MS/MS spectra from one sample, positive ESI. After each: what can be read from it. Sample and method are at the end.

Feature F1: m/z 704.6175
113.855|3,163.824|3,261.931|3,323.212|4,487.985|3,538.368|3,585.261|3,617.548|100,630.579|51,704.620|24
Formula candidates: C44H82NO5+ 0.56. The first would be C44H78O5 as [M+NH4]+. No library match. Observed at 12.1 min.

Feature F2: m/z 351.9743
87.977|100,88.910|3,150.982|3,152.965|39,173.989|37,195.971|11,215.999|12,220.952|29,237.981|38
Likely inorganic or metal-containing ion. (p = 0.80). Observed at 13.3 min.

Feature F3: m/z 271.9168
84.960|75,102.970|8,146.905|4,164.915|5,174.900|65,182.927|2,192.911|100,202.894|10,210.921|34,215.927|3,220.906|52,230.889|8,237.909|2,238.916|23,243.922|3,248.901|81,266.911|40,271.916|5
Likely inorganic or metal-containing ion. (p = 0.80). Observed at 13.8 min.

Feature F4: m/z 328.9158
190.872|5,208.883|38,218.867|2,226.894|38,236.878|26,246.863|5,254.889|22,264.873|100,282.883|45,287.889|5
Likely inorganic or metal-containing ion. (p = 0.80). Observed at 13.8 min.

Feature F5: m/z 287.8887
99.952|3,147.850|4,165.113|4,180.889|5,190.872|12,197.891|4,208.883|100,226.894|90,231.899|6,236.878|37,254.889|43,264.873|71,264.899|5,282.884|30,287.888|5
Likely inorganic or metal-containing ion. (p = 0.80). Observed at 13.8 min.

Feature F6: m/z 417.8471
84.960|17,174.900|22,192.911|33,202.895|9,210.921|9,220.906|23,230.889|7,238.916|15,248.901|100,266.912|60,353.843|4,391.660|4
Likely inorganic or metal-containing ion. (p = 0.80). Observed at 13.8 min.

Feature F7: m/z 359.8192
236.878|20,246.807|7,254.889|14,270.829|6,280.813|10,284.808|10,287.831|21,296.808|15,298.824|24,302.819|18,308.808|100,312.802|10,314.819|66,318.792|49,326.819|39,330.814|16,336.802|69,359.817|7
Likely inorganic or metal-containing ion. (p = 0.80). Observed at 13.8 min.

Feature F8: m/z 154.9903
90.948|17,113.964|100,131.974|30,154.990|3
Likely inorganic or metal-containing ion. (p = 0.80). Observed at 13.8 min.

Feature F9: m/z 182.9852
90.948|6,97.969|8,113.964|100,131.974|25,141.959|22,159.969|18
Likely inorganic or metal-containing ion. (p = 0.80). Observed at 13.9 min.

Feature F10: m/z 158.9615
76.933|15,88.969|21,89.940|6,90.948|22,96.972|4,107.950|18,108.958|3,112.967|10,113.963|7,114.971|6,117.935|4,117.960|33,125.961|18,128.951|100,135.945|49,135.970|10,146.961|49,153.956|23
Likely inorganic or metal-containing ion. (p = 0.80). Observed at 13.9 min.

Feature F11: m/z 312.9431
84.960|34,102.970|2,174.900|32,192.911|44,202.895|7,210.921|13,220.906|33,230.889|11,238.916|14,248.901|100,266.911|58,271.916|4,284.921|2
Likely inorganic or metal-containing ion. (p = 0.80). Observed at 13.9 min.

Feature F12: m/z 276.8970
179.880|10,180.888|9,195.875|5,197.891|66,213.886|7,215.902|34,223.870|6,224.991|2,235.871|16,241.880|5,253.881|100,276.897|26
Likely inorganic or metal-containing ion. (p = 0.80). Observed at 13.9 min.

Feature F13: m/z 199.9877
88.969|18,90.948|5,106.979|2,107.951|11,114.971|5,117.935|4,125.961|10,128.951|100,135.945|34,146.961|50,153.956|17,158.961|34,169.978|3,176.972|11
Likely inorganic or metal-containing ion. (p = 0.80). Observed at 13.9 min.

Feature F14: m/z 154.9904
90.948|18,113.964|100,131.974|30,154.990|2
Likely inorganic or metal-containing ion. (p = 0.80). Observed at 13.9 min.

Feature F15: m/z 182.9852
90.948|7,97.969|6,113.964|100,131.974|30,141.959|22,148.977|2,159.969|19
Likely inorganic or metal-containing ion. (p = 0.80). Observed at 13.9 min.

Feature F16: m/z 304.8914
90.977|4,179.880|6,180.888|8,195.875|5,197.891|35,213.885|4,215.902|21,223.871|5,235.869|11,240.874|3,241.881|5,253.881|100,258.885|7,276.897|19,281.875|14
Likely inorganic or metal-containing ion. (p = 0.80). Observed at 13.9 min.

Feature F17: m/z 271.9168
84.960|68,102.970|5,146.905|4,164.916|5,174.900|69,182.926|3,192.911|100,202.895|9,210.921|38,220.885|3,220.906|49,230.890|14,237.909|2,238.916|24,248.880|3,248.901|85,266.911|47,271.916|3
Likely inorganic or metal-containing ion. (p = 0.80). Observed at 14.0 min.

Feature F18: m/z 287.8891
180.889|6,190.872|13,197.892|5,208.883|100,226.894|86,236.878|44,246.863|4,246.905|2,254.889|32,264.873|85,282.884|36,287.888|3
Likely inorganic or metal-containing ion. (p = 0.80). Observed at 14.0 min.

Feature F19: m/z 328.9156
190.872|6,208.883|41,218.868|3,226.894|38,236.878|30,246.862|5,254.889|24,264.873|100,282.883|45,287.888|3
Likely inorganic or metal-containing ion. (p = 0.80). Observed at 14.0 min.

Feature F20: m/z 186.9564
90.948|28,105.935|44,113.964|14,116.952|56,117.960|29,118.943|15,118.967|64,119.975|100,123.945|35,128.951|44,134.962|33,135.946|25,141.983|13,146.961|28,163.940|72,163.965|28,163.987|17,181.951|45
Likely inorganic or metal-containing ion. (p = 0.80). Observed at 14.0 min.

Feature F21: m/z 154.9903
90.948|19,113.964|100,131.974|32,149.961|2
Likely inorganic or metal-containing ion. (p = 0.80). Observed at 14.0 min.

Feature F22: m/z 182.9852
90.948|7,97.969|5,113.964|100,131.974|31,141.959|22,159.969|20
Likely inorganic or metal-containing ion. (p = 0.80). Observed at 14.0 min.

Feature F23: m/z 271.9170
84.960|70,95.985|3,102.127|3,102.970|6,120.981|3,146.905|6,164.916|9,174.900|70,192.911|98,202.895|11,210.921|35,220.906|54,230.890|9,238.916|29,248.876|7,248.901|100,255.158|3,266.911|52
Likely inorganic or metal-containing ion. (p = 0.80). Observed at 14.0 min.

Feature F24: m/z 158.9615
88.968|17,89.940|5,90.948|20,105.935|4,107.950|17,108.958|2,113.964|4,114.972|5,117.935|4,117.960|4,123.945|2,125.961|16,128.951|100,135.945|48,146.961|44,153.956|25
Likely inorganic or metal-containing ion. (p = 0.80). Observed at 14.0 min.

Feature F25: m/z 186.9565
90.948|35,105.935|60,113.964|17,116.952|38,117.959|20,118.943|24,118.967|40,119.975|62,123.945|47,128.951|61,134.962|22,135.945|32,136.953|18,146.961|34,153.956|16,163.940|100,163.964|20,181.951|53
Likely inorganic or metal-containing ion. (p = 0.80). Observed at 14.1 min.

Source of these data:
Acquired on: Q Exactive
Study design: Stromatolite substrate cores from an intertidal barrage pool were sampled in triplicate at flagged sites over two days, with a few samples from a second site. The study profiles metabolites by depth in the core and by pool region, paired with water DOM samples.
Run type: blank
Method: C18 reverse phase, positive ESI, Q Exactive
Title: South African (Nov 2018) and San Diego (Jan 2019) stromatolites tissue/substrate only ESI+
